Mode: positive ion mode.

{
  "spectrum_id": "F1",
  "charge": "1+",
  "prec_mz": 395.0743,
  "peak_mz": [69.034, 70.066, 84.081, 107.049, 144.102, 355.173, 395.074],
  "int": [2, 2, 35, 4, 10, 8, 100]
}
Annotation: Low-mass fragments fit 144.102 C7H14NO2+, 107.049 C7H7O+, 84.081 C5H10N+, 70.066 C4H8N+, 69.034 C4H5O+. Formula: undetermined. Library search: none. It comes off at 8.8 min.

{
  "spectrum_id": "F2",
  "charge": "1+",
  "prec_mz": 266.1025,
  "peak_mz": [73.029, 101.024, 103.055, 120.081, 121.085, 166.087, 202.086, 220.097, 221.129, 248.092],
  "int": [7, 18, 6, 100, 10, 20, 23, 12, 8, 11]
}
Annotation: [M+H]+ of C13H15NO5, probably N-succinyl-phenylalanine, O=C(O)CCC(=O)NC(Cc1ccccc1)C(=O)O. Class: Carboxylic acids and derivatives. Estimated probability 0.72. It comes off at 8.8 min.
Fragment ions: 73.029 C3H5O2+ (C10H11NO3 lost); 101.024 C4H5O3+ (piece *C(=O)CCC(=O)O); 103.055 C8H7+ (C5H9NO5 lost); 120.081 C8H10N+ phenylalanine immonium; 166.087 C9H12NO2+ (piece *NC(Cc1ccccc1)C(=O)O); 202.086 C12H12NO2+ (CH2O2 + H2O lost); 220.097 C12H14NO3+ (CH2O2 lost); 248.092 C13H14NO4+ (H2O lost)
Structure candidates for C13H15NO5 [M+H]+, most likely first: 0.72 N-succinyl-phenylalanine, O=C(O)CCC(=O)NC(Cc1ccccc1)C(=O)O; 0.28 not listed

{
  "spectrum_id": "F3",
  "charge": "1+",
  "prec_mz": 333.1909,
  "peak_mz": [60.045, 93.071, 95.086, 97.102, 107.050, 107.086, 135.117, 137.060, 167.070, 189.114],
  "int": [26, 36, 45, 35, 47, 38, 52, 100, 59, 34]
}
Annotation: Low-mass fragments fit 135.117 C10H15+, 107.086 C8H11+, 107.050 C7H7O+, 97.102 C7H13+, 95.086 C7H11+, 93.071 C7H9+, 60.045 C2H6NO+. Formula: undetermined. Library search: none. It comes off at 8.8 min.

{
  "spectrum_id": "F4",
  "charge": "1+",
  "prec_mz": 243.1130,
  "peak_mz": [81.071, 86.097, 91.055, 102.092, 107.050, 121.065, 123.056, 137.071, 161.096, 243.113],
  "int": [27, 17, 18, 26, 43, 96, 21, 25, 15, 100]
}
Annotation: Best ion formula, uncertain: C14H15N2O2+. Estimated probability 0.79. It comes off at 8.8 min.
Fragment ions: 81.071 C6H9+ (C8H6N2O2 lost); 91.055 C7H7+ (C7H8N2O2 lost); 107.050 C7H7O+ (C7H8N2O lost); 121.065 C8H9O+ (C6H6N2O lost); 123.056 C6H7N2O+ (C8H8O lost); 137.071 C7H9N2O+ (C7H6O lost); 161.096 C11H13O+ (C3H2N2O lost); 243.113 C14H15N2O2+ precursor

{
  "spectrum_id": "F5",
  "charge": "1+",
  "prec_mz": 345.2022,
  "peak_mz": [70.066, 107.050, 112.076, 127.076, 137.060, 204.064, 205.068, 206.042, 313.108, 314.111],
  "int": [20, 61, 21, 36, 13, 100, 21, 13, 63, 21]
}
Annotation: C16H29N2O6+; most likely C16H28N2O6 as [M+H]+. No structure assigned. A better scan would help confirm this. Estimated probability 0.79. It comes off at 8.8 min.
Fragment ions: 70.066 C4H8N+; 107.050 C7H7O+; 112.076 C6H10NO+; 127.076 C7H11O2+; 137.060 C8H9O2+

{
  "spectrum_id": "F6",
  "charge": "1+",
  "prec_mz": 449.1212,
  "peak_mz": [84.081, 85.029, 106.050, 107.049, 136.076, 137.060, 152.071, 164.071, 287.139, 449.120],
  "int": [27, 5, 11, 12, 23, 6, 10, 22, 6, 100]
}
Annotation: Low-mass fragments fit 152.071 C8H10NO2+, 136.076 C8H10NO+, 107.049 C7H7O+, 106.050 C3H8NO3+, 85.029 C4H5O2+, 84.081 C5H10N+. Formula: undetermined. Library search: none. It comes off at 8.9 min.

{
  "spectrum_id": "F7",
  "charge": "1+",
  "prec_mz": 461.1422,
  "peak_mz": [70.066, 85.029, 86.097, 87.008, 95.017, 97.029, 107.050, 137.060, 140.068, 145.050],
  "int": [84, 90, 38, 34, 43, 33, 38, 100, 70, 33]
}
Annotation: Low-mass fragments fit 145.050 C6H9O4+, 107.050 C7H7O+, 97.029 C5H5O2+, 87.008 C3H3O3+, 86.097 C5H12N+, 85.029 C4H5O2+, 70.066 C4H8N+. Formula: undetermined. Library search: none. It comes off at 8.9 min.

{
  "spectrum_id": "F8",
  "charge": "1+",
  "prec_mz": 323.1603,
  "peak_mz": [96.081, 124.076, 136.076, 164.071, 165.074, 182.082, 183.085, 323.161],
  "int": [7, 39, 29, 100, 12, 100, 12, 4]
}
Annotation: Best ion formula, uncertain: C16H23N2O5+. Estimated probability 0.51. It comes off at 8.9 min.
Fragment ions: 96.081 C6H10N+; 124.076 C7H10NO+ (C9H13NO4 lost); 136.076 C8H10NO+ (C8H13NO4 lost); 164.071 C9H10NO2+ (C7H13NO3 lost); 182.082 C9H12NO3+ (C7H11NO2 lost); 323.161 C16H23N2O5+ precursor

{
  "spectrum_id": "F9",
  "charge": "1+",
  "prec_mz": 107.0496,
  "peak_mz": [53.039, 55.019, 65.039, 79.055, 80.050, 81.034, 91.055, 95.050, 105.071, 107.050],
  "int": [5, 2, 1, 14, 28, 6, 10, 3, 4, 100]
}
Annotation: The ion is C7H7O+. Possibly formed in the source. It comes off at 8.9 min.

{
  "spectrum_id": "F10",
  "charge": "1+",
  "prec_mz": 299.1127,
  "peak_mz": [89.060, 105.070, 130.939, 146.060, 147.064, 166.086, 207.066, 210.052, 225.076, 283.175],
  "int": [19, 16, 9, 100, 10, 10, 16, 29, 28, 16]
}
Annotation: The ion is C14H19O7+. A better scan would help confirm this. It comes off at 8.9 min.

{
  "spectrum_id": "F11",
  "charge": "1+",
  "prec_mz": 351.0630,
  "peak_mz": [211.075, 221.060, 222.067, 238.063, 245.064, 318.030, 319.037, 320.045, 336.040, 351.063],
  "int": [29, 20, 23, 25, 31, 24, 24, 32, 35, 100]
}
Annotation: Losses from the precursor: CH4O to 319.037. Formula: undetermined. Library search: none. It comes off at 8.9 min.

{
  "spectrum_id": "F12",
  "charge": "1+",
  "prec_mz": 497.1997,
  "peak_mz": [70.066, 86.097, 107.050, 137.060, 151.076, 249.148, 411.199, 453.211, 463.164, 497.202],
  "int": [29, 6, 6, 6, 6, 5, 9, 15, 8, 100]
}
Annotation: Losses from the precursor: CO2 to 453.211. Low-mass fragments fit 137.060 C8H9O2+, 107.050 C7H7O+, 86.097 C5H12N+. Formula: undetermined. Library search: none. It comes off at 8.9 min.

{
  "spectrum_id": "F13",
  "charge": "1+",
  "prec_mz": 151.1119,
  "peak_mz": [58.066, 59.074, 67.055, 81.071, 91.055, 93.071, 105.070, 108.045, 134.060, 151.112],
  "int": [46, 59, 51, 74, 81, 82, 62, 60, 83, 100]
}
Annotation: The ion is C10H15O+. Estimated probability 0.99. It comes off at 8.9 min.
Fragment ions: 67.055 C5H7+ (C5H8O lost); 81.071 C6H9+ (C4H6O lost); 91.055 C7H7+ (C3H8O lost); 93.071 C7H9+ (C3H6O lost); 105.070 C8H9+ (C2H6O lost); 151.112 C10H15O+ precursor

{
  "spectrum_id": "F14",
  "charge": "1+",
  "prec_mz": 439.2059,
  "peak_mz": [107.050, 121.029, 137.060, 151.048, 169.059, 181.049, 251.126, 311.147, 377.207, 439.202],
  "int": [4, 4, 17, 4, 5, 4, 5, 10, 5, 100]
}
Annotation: Low-mass fragments fit 107.050 C7H7O+. Formula: undetermined. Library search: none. It comes off at 8.9 min.

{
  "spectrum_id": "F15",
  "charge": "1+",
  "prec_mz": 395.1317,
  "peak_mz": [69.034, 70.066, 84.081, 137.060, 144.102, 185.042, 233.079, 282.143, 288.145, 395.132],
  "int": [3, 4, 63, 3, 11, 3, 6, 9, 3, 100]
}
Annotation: Low-mass fragments fit 144.102 C7H14NO2+, 84.081 C5H10N+, 70.066 C4H8N+. Formula: undetermined. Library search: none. It comes off at 8.9 min.

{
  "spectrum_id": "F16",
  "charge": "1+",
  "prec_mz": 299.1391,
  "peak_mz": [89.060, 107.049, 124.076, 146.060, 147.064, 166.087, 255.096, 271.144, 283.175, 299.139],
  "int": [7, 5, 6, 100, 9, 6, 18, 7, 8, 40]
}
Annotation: Best ion formula, uncertain: C17H19N2O3+. Estimated probability 0.77. It comes off at 8.9 min.
Fragment ions: 107.049 C7H7O+ (C10H12N2O2 lost); 124.076 C7H10NO+ (C10H9NO2 lost); 146.060 C9H8NO+ (C8H11NO2 lost); 166.087 C9H12NO2+ (C8H7NO lost); 271.144 C16H19N2O2+ (CO lost); 299.139 C17H19N2O3+ precursor

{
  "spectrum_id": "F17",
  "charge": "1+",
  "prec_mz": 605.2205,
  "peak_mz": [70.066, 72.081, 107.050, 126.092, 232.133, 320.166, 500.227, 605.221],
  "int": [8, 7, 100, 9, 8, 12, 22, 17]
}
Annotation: Low-mass fragments fit 126.092 C7H12NO+, 107.050 C7H7O+, 72.081 C4H10N+, 70.066 C4H8N+. Formula: undetermined. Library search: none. It comes off at 8.9 min.

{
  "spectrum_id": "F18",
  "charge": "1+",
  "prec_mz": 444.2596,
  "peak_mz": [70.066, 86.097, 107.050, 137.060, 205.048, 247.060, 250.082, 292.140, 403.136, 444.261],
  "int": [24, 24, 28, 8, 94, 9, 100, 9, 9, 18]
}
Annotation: Low-mass fragments fit 107.050 C7H7O+, 86.097 C5H12N+. Formula: undetermined. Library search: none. It comes off at 8.9 min.

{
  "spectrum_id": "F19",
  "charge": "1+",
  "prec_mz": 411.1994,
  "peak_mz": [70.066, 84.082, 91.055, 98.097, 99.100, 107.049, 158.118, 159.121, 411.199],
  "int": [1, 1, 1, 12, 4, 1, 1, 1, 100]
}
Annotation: Low-mass fragments fit 107.049 C7H7O+, 98.097 C6H12N+, 91.055 C7H7+, 84.082 C5H10N+, 70.066 C4H8N+. Formula: undetermined. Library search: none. It comes off at 9.0 min.

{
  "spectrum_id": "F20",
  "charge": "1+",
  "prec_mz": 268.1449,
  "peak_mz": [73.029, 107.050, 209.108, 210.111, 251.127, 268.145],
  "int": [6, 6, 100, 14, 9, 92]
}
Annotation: Formula candidates: C16H18N3O+ (score 0.55, explains 65%). Top candidate: [M+H]+ of C16H17N3O. If C16H18N3O+: fragments: 209.108 C14H13N2+, 107.050 C7H7O+. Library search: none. It comes off at 9.0 min.

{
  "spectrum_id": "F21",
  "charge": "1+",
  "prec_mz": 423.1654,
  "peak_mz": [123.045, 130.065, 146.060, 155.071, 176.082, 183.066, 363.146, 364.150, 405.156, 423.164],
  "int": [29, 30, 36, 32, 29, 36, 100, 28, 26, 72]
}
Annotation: Losses from the precursor: H2O to 405.156, C2H4O2 to 363.146. Low-mass fragments fit 155.071 C8H11O3+, 130.065 C9H8N+, 123.045 C7H7O2+. Formula: undetermined. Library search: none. It comes off at 9.0 min.

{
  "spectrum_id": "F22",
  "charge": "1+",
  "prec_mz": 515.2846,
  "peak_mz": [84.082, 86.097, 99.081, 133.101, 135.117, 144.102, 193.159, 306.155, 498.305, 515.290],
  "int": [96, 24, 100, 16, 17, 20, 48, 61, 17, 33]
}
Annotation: C25H40N4NaO6+; most likely C25H40N4O6 as [M+Na]+. No structure assigned. Class: Polypeptides. A better scan would help confirm this. Estimated probability 0.93. It comes off at 9.0 min.
Fragment ions: 84.082 C5H10N+; 86.097 C5H12N+; 99.081 C6H11O+; 133.101 C10H13+; 135.117 C10H15+; 144.102 C7H14NO2+; 193.159 C13H21O+; 515.290 C25H40N4NaO6+ precursor

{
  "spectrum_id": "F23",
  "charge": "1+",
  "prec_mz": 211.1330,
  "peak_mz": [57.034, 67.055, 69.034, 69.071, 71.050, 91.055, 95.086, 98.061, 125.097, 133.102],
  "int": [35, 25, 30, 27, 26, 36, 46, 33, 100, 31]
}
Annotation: C12H19O3+; most likely C12H18O3 as [M+H]+. No structure assigned. Estimated probability 0.84. It comes off at 9.0 min.
Fragment ions: 57.034 C3H5O+ (C9H14O2 lost); 67.055 C5H7+ (C7H12O3 lost); 69.034 C4H5O+ (C8H14O2 lost); 69.071 C5H9+ (C7H10O3 lost); 71.050 C4H7O+ (C8H12O2 lost); 91.055 C7H7+ (C5H12O3 lost); 95.086 C7H11+ (C5H8O3 lost); 125.097 C8H13O+ (C4H6O2 lost); 133.102 C10H13+ (C2H6O3 lost)

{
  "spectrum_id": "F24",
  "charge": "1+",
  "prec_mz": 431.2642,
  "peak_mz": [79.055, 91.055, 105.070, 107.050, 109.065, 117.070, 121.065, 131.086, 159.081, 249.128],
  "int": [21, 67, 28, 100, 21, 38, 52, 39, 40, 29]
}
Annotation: Low-mass fragments fit 159.081 C11H11O+, 131.086 C10H11+, 121.065 C8H9O+, 117.070 C9H9+, 109.065 C7H9O+, 107.050 C7H7O+, 105.070 C8H9+, 91.055 C7H7+, 79.055 C6H7+. Formula: undetermined. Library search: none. It comes off at 9.0 min.

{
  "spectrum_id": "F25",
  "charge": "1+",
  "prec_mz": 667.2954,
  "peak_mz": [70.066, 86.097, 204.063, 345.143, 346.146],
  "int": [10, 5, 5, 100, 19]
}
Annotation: Best ion formula, uncertain: C32H44N4NaO10+. Estimated probability 0.86. It comes off at 9.0 min.
Fragment ions: 70.066 C4H8N+; 86.097 C5H12N+; 204.063 C6H10N3O5+

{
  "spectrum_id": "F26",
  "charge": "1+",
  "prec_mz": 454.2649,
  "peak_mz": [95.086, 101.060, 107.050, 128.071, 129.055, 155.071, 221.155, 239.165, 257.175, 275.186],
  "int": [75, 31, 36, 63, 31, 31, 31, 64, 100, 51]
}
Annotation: Best ion formula, uncertain: C20H40NO10+. Estimated probability 0.82. It comes off at 9.0 min.
Fragment ions: 95.086 C7H11+; 101.060 C5H9O2+; 107.050 C7H7O+; 129.055 C6H9O3+; 155.071 C8H11O3+; 221.155 C14H21O2+; 239.165 C14H23O3+; 257.175 C14H25O4+ (C6H15NO6 lost); 275.186 C14H27O5+ (C6H13NO5 lost)

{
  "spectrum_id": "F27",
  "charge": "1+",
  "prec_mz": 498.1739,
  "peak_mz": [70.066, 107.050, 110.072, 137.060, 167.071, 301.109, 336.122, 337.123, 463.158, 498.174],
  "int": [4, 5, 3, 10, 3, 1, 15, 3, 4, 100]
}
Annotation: C24H29NNaO9+; most likely C24H29NO9 as [M+Na]+. No structure assigned. Class: Organooxygen compounds. Another ion of the same compound would help confirm this. Estimated probability 0.89. It comes off at 9.0 min.
Fragment ions: 70.066 C4H8N+; 107.050 C7H7O+; 137.060 C8H9O2+; 167.071 C9H11O3+; 301.109 C17H17O5+ (C7H12NNaO4 lost); 336.122 C18H19NNaO4+ (C6H10O5 lost); 498.174 C24H29NNaO9+ precursor

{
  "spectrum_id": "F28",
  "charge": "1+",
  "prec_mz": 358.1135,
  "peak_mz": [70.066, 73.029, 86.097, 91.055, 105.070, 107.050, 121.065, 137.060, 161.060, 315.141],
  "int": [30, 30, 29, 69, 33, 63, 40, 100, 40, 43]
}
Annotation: The ion is C15H20NO9+. A better scan would help confirm this. Estimated probability 0.96. It comes off at 9.1 min.
Fragment ions: 73.029 C3H5O2+; 91.055 C7H7+; 105.070 C8H9+; 107.050 C7H7O+; 121.065 C8H9O+; 137.060 C8H9O2+; 161.060 C10H9O2+ (C5H11NO7 lost)

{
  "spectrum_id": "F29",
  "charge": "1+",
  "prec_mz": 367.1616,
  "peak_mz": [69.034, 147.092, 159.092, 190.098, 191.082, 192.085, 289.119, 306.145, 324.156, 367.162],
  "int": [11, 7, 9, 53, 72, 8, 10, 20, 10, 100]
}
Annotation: C16H23N4O6+; most likely C16H22N4O6 as [M+H]+. No structure assigned. Estimated probability 0.74. It comes off at 9.1 min.
Fragment ions: 69.034 C4H5O+; 147.092 C9H11N2+; 159.092 C10H11N2+; 190.098 C10H12N3O+ (C6H11NO5 lost); 191.082 C10H11N2O2+ (C6H12N2O4 lost); 289.119 C15H17N2O4+ (CH6N2O2 lost); 306.145 C15H20N3O4+ (CH3NO2 lost); 324.156 C15H22N3O5+ (HNCO lost); 367.162 C16H23N4O6+ precursor

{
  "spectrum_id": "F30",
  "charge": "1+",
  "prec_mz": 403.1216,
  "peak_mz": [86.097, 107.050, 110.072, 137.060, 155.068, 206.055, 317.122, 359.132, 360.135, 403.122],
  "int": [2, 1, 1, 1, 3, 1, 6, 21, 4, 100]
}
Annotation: C15H24NaO11+; most likely C15H24O11 as [M+Na]+. No structure assigned. Estimated probability 0.86. It comes off at 9.1 min.
Fragment ions: 107.050 C7H7O+; 137.060 C8H9O2+; 155.068 C6H12NaO3+; 317.122 C12H22NaO8+ (C3H2O3 lost); 359.132 C14H24NaO9+ (CO2 lost); 403.122 C15H24NaO11+ precursor

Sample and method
Organism or sample type: Cyrtopodium glutiniferum
Instrument: Q Exactive Plus
Preparation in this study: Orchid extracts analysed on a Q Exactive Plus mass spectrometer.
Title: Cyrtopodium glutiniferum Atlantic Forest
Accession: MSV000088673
